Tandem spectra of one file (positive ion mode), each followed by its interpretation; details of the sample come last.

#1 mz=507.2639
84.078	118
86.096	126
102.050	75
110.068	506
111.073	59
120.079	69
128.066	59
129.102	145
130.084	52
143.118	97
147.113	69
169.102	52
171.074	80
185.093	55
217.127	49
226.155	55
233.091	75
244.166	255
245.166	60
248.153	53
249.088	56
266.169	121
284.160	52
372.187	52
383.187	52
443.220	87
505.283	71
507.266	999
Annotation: By mass alone: 143.118 C7H15N2O+, 86.096 C5H12N+. Commonly read as 86.096 (leucine or isoleucine immonium), though other structures fit. Retention time: 133 s.

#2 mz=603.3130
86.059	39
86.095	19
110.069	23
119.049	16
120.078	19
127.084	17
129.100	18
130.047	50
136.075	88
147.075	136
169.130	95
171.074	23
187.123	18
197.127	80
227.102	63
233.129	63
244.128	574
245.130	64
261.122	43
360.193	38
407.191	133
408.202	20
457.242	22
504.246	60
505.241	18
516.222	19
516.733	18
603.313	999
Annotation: Likely CC(C)C(N)C(=O)N1CCCC1C(=O)NC(Cc1ccc(O)cc1)C(=O)N1CCCC1C(=O)NC(CCC(N)=O)C(=O)O or a close isomer (C29H42N6O8, [M+H]+). Class: Polypeptides. (p = 0.75). Retention time: 135 s.
Structure candidates for C29H42N6O8 [M+H]+, most likely first: CC(C)C(N)C(=O)N1CCCC1C(=O)NC(Cc1ccc(O)cc1)C(=O)N1CCCC1C(=O)NC(CCC(N)=O)C(=O)O: 0.75; not listed: 0.25
Peak formulas, by exact mass: 603.313 precursor; 504.246 C24H34N5O7+ loss of C5H9NO; 407.191 C19H27N4O6+ loss of C10H16N2O2; 261.122 C14H17N2O3+; 244.128 C10H18N3O4+; 233.129 C13H17N2O2+; 197.127 C10H17N2O2+; 147.075 C5H11N2O3+; 136.075 C8H10NO+

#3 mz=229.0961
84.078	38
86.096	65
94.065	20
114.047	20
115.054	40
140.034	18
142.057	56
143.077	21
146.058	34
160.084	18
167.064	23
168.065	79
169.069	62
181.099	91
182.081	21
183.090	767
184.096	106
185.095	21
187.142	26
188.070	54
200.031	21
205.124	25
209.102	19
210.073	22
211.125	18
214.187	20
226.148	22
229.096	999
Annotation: Ion formula C13H13N2O2+; adduct and structure open. This scan alone may not settle the call. Retention time: 137 s.

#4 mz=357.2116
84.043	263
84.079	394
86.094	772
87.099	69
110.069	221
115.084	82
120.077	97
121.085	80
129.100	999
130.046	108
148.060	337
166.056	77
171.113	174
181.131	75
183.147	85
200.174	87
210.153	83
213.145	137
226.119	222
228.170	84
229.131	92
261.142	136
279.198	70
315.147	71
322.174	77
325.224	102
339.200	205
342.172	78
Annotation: Best ion formula, uncertain: C16H29N4O5+. This scan alone may not settle the call. Retention time: 137 s.

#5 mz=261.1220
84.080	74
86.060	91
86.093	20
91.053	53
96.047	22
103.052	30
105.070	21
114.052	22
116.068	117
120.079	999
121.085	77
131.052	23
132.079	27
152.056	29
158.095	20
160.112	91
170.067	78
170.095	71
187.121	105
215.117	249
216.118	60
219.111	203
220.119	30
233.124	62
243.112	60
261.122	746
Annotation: Ion formula C14H17N2O3+; adduct and structure open. Retention time: 136 s.

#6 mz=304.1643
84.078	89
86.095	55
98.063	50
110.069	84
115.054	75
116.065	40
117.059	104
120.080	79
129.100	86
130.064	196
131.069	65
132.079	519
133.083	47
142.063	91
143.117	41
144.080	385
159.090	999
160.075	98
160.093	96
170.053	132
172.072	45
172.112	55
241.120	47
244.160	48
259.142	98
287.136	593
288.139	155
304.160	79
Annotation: Tentatively tryptophylvaline, CC(C)C(NC(=O)C(N)Cc1c[nH]c2ccccc12)C(=O)O or a related isomer (C16H21N3O3, [M+H]+). Class: Carboxylic acids and derivatives. (p = 0.53). Retention time: 133 s.
Structure candidates for C16H21N3O3 [M+H]+, most likely first: tryptophylvaline, CC(C)C(NC(=O)C(N)Cc1c[nH]c2ccccc12)C(=O)O: 0.53; Val-trp, CC(C)C(N)C(=O)NC(Cc1c[nH]c2ccccc12)C(=O)O: 0.11; not listed: 0.36
Peak formulas, by exact mass: 259.142 C15H19N2O2+ loss of CH3NO; 172.112 C12H14N+ loss of C4H8N2O3; 172.072 C6H10N3O3+ loss of C10H12; 160.075 C10H10NO+ loss of C6H12N2O2; 159.090 C10H11N2+ loss of C6H11NO3; 144.080 C10H10N+ loss of C6H12N2O3; 143.117 C7H15N2O+ loss of C9H7NO2; 130.064 C9H8N+ loss of C7H14N2O3; 120.080 C8H10N+ loss of C8H12N2O3; 115.054 C9H7+ loss of C7H15N3O3

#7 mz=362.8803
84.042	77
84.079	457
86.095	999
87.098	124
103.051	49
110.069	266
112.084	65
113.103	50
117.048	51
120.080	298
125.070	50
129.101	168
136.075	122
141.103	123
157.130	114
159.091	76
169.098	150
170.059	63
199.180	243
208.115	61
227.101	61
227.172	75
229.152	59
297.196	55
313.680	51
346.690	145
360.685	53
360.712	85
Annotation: By mass alone: 141.103 C7H13N2O+, 86.095 C5H12N+, 84.079 C5H10N+. Commonly read as 86.095 (leucine or isoleucine immonium), 84.079 (lysine or pipecolate immonium), though other structures fit. Retention time: 138 s.

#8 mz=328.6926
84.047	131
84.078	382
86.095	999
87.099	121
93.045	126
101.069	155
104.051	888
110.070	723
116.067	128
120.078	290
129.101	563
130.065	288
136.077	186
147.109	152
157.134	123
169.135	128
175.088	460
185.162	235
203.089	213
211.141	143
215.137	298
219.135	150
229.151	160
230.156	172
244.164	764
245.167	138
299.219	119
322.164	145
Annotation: By mass alone: 101.069 C4H9N2O+, 86.095 C5H12N+. Commonly read as 86.095 (leucine or isoleucine immonium), though other structures fit. Retention time: 134 s.

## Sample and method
Species named by the depositors: Homo sapiens
MS platform: maXis
Study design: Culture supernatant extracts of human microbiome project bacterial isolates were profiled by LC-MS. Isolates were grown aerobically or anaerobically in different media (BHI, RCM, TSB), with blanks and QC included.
Sample: method: C18 reverse phase, positive ESI, maXis Impact HD; medium: reinforced clostridial medium; extract: SPE, 100% methanol elution; setting: anaerobic; material: culture supernatant
Data set: HMP cultures full set
Keywords: bacteria, cultures, gut
Repository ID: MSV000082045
